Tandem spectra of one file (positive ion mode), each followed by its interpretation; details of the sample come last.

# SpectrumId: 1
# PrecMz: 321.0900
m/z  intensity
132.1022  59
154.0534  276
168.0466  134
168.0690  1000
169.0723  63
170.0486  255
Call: Formula candidates: C15H17N2O4S+ 0.09. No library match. Observed at 3.0 min.

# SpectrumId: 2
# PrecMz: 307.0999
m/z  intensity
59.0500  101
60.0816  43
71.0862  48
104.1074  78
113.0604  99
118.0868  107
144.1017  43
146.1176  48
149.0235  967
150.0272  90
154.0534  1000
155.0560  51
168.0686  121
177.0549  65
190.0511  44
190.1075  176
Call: The ion at 154.0534 would be the monomer if this is a proton-bound dimer. Small ions: 118.0868 C5H12NO2+, 113.0604 C6H9O2+, 104.1074 C5H14NO+, 59.0500 C3H7O+. Formula: undetermined. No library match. Observed at 3.0 min.

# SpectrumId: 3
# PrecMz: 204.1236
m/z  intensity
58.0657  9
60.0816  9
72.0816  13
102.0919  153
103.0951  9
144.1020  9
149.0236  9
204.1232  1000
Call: Tentative composition C9H18NO4+. (p = 0.76). Observed at 3.1 min.
Structure candidates for C9H18NO4 [M]+, most likely first: C[N+](C)(C)CC(O)CC(=O)OCC=O (in silico) 16%; other 84%
Annotated peaks: 204.1232 precursor; 144.1020 C7H14NO2+ (C2H4O2 lost); 102.0919 C5H12NO+ (C4H6O3 lost); 72.0816 C4H10N+ (C5H8O4 lost); 60.0816 C3H10N+ (C6H8O4 lost); 58.0657 C3H8N+ (C6H10O4 lost)

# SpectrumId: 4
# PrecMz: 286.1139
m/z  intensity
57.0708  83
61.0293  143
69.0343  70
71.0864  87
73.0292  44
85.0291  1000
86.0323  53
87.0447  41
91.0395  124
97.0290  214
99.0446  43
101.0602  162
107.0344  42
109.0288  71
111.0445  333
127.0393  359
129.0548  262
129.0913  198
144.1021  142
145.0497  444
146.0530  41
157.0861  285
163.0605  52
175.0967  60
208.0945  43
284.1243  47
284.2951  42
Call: Tentative composition C9H20NO9+. (p = 0.66). Observed at 3.1 min.
Structure candidates for C9H16O9 [M+NH4]+, most likely first: 2-(beta-mannosyl)-glyceric acid, O=C(O)C(CO)OC1OC(CO)C(O)C(O)C1O 15%; beta-mannosylglycerate, O=C(OC1OC(CO)C(O)C(O)C1O)C(O)CO 9%; O=C(O)OCCOC1OC(CO)C(O)C(O)C1O 8%; other 68%
Annotated peaks: 175.0967 C8H15O4+ (CH5NO5 lost); 163.0605 C6H11O5+ (C3H9NO4 lost); 157.0861 C8H13O3+ (CH7NO6 lost); 145.0497 C6H9O4+ (C3H11NO5 lost); 129.0913 C7H13O2+ (C2H7NO7 lost); 129.0548 C6H9O3+ (C3H11NO6 lost); 127.0393 C6H7O3+ (C3H13NO6 lost); 111.0445 C6H7O2+ (C3H13NO7 lost); 109.0288 C6H5O2+ (C3H15NO7 lost); 107.0344 C3H7O4+ (C6H13NO5 lost); 101.0602 C5H9O2+ (C4H11NO7 lost); 99.0446 C5H7O2+ (C4H13NO7 lost); 97.0290 C5H5O2+ (C4H15NO7 lost); 91.0395 C3H7O3+ (C6H13NO6 lost); 87.0447 C4H7O2+ (C5H13NO7 lost); 85.0291 C4H5O2+; 73.0292 C3H5O2+; 71.0864 C5H11+; 69.0343 C4H5O+; 61.0293 C2H5O2+; 57.0708 C4H9+

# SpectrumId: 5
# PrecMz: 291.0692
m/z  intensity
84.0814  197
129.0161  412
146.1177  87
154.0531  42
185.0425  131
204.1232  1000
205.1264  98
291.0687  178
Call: Mass differences fit C6H10O5 to 129.0161. Small ions: 84.0814 C5H10N+. Formula: undetermined. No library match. Observed at 3.1 min.

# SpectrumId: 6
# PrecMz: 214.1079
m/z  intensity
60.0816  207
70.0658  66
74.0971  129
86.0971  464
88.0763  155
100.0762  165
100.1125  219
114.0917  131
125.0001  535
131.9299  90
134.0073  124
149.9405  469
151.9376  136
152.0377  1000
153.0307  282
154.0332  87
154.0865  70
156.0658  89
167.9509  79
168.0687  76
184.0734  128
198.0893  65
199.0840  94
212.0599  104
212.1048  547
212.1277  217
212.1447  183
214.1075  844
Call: Tentative composition C10H16NO4+. The call may need more than this one scan. Much of the strong signal is not assigned to this ion. Observed at 3.1 min.

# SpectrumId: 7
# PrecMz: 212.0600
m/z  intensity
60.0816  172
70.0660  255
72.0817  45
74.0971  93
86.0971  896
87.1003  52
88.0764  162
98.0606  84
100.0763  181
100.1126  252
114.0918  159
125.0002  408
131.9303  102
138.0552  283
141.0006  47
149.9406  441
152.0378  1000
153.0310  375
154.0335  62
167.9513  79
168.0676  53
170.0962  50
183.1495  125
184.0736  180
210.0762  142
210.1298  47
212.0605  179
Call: Small ions: 138.0552 C7H8NO2+, 114.0918 C6H12NO+, 100.0763 C5H10NO+, 98.0606 C5H8NO+, 88.0764 C4H10NO+, 86.0971 C5H12N+, 74.0971 C4H12N+, 70.0660 C4H8N+, 60.0816 C3H10N+. Formula: undetermined. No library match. Observed at 3.1 min.

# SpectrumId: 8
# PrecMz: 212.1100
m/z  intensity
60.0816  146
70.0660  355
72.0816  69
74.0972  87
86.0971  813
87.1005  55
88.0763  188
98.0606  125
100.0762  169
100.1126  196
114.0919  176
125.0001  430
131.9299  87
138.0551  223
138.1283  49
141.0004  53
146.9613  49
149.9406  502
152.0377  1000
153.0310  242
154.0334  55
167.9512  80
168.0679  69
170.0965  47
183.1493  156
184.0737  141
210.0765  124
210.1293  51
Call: Small ions: 114.0919 C6H12NO+, 100.1126 C6H14N+, 100.0762 C5H10NO+, 98.0606 C5H8NO+, 88.0763 C4H10NO+, 86.0971 C5H12N+, 74.0972 C4H12N+, 72.0816 C4H10N+, 70.0660 C4H8N+, 60.0816 C3H10N+. Formula: undetermined. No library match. Observed at 3.1 min.

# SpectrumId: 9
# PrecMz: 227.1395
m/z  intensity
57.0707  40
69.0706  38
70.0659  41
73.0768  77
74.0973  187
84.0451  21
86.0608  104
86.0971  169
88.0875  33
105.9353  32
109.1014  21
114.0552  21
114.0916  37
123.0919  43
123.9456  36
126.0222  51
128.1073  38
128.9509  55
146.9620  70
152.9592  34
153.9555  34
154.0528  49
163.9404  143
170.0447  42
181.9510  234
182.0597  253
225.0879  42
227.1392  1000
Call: Tentative composition C11H19N2O3+. Observed at 3.1 min.

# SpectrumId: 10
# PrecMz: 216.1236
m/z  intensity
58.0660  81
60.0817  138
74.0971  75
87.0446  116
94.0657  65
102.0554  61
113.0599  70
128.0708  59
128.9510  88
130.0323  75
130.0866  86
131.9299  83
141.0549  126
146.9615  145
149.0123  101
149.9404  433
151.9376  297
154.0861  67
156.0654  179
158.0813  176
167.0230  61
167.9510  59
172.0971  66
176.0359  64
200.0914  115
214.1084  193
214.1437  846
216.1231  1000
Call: Tentative composition C10H18NO4+. Observed at 3.1 min.

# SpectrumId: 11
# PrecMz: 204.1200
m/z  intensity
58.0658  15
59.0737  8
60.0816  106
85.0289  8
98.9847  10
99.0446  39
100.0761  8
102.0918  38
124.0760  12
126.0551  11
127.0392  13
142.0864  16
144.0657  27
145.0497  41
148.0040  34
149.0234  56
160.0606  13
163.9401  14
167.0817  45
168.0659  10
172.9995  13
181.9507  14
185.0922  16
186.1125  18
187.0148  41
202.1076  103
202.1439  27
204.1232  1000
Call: Small ions: 144.0657 C6H10NO3+, 60.0816 C3H10N+. Formula: undetermined. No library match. Observed at 3.1 min.

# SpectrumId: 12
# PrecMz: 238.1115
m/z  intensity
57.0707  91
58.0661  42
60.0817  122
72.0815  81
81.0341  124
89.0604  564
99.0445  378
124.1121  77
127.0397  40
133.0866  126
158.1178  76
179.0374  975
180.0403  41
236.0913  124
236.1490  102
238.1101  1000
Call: Mass differences fit C3H9N to 179.0374. Formula candidates: C9H20NO4S+ 0.51. The first would be C9H19NO4S as [M+H]+. Assuming C9H20NO4S+: fragments: 179.0374 C6H11O4S+, 158.1178 C8H16NO2+, 133.0866 C6H13O3+, 127.0397 C6H7O3+, 124.1121 C8H14N+, 99.0445 C5H7O2+, 89.0604 C4H9O2+, 81.0341 C5H5O+, 72.0815 C4H10N+, 60.0817 C3H10N+, 58.0661 C3H8N+, 57.0707 C4H9+. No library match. Observed at 3.2 min.

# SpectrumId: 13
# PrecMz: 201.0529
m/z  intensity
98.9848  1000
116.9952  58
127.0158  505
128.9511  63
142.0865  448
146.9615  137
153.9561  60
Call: Ion C5H14O6P+, likely [M+H]+ of C5H13O6P; structure open. The call may need more than this one scan. (p = 0.70). Observed at 3.2 min.
Structure candidates for C5H13O6P [M+H]+, most likely first: 2,3-dihydroxypropyl ethyl hydrogen phosphate, CCOP(=O)(O)OCC(O)CO 28%; 1,3-dihydroxypropan-2-yl ethyl hydrogen phosphate, CCOP(=O)(O)OC(CO)CO 14%; other 58%
Annotated peaks: 127.0158 C2H8O4P+ (C3H6O2 lost); 116.9952 H6O5P+ (C5H8O lost); 98.9848 H4O4P+ (C5H10O2 lost)

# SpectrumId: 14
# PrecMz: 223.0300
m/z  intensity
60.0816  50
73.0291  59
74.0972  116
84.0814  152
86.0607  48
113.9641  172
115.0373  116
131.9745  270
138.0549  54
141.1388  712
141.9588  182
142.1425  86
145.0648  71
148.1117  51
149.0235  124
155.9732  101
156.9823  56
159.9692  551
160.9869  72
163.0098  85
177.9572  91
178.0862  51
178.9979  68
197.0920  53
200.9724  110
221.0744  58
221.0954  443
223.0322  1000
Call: Mass differences fit C2H4O2 to 163.0098. Formula: undetermined. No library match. Observed at 3.2 min.

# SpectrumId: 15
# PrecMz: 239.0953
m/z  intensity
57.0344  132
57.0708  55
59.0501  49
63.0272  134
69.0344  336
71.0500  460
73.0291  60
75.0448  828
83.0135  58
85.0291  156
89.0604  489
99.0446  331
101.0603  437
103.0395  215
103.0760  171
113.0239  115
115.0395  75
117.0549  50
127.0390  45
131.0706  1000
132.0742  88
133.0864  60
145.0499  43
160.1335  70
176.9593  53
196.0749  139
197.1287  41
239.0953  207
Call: [M+H]+ of C9H18O5S; best candidate, uncertain: IPTG, CC(C)SC1OC(CO)C(O)C(O)C1O. (p = 0.58). Observed at 3.2 min.
Structure candidates for C9H18O5S [M+H]+, most likely first: IPTG, CC(C)SC1OC(CO)C(O)C(O)C1O 58%; other 42%
Annotated peaks: 239.0953 precursor; 145.0499 C6H9O4+ (C3H10OS lost); 133.0864 C6H13O3+ (C3H6O2S lost); 131.0706 C6H11O3+ (C3H8O2S lost); 127.0390 C6H7O3+ (C3H12O2S lost); 117.0549 C5H9O3+ (C4H10O2S lost); 115.0395 C5H7O3+ (C4H12O2S lost); 113.0239 C5H5O3+ (C4H14O2S lost); 103.0760 C5H11O2+ (C4H8O3S lost); 103.0395 C4H7O3+ (C5H12O2S lost); 101.0603 C5H9O2+ (C4H10O3S lost); 99.0446 C5H7O2+ (C4H12O3S lost); 89.0604 C4H9O2+ (C5H10O3S lost); 85.0291 C4H5O2+ (C5H14O3S lost); 83.0135 C4H3O2+ (C5H16O3S lost); 75.0448 C3H7O2+ (C6H12O3S lost); 73.0291 C3H5O2+ (C6H14O3S lost); 71.0500 C4H7O+ (C5H12O4S lost); 69.0344 C4H5O+ (C5H14O4S lost); 63.0272 C2H7S+ (C7H12O5 lost); 59.0501 C3H7O+ (C6H12O4S lost); 57.0708 C4H9+ (C5H10O5S lost); 57.0344 C3H5O+ (C6H14O4S lost)

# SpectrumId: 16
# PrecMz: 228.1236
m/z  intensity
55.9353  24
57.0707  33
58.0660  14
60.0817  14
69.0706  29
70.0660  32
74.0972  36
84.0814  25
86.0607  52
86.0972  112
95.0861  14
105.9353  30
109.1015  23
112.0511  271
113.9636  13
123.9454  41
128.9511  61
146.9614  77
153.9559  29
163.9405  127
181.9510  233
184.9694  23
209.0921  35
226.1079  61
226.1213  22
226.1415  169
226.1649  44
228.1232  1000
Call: Small ions: 109.1015 C8H13+, 95.0861 C7H11+, 86.0972 C5H12N+, 86.0607 C4H8NO+, 84.0814 C5H10N+, 74.0972 C4H12N+, 70.0660 C4H8N+, 69.0706 C5H9+, 57.0707 C4H9+. Formula: undetermined. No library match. Observed at 3.2 min.

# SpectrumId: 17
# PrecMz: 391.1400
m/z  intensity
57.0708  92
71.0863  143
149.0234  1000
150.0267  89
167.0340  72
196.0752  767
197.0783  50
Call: Tentative composition C20H23O8+. The call may need more than this one scan. (p = 0.65). Observed at 3.3 min.
Annotated peaks: 167.0340 C8H7O4+; 149.0234 C8H5O3+; 71.0863 C5H11+; 57.0708 C4H9+

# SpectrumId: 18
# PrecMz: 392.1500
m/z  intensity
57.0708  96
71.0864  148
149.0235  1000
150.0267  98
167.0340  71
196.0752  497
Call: Tentative composition C23H22NO5+. (p = 0.51). Observed at 3.3 min.
Annotated peaks: 167.0340 C8H7O4+; 149.0235 C8H5O3+; 71.0864 C5H11+; 57.0708 C4H9+

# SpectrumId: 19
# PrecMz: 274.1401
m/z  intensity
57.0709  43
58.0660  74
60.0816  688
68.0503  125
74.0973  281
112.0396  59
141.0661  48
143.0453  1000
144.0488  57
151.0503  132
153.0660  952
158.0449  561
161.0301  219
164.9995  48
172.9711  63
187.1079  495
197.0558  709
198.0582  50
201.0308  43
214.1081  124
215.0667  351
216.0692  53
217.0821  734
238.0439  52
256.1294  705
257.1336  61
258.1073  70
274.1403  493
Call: Tentative composition C11H20N3O5+. (p = 0.83). Observed at 3.3 min.
Annotated peaks: 274.1403 precursor; 256.1294 C11H18N3O4+ (H2O lost); 217.0821 C8H13N2O5+ (C3H7N lost); 215.0667 C8H11N2O5+ (C3H9N lost); 214.1081 C10H16NO4+ (CH4N2O lost); 197.0558 C8H9N2O4+ (C3H11NO lost); 187.1079 C8H15N2O3+ (C3H5NO2 lost); 158.0449 C6H8NO4+ (C5H12N2O lost); 153.0660 C7H9N2O2+ (C4H11NO3 lost); 143.0453 C5H7N2O3+ (C6H13NO2 lost); 141.0661 C6H9N2O2+ (C5H11NO3 lost); 112.0396 C5H6NO2+ (C6H14N2O3 lost); 74.0973 C4H12N+; 68.0503 C4H6N+; 60.0816 C3H10N+; 58.0660 C3H8N+; 57.0709 C4H9+

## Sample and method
Source: Theonella swinhoei
Mass spectrometer: Q Exactive
Sample metadata: material: whole sponge; strain: yellow chemotype
Data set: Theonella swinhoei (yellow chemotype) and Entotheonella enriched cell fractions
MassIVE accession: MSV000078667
